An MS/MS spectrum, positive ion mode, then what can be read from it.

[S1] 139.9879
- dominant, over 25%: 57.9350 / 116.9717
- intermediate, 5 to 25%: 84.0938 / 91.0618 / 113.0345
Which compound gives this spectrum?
Reads as inorganic or metal-containing ion. Confidence 0.80. tR 253 s.

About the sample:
Sample origin: Mus musculus
Acquired on: Q Exactive
Run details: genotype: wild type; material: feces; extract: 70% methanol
Data set: BAAT knockout mouse metabolome
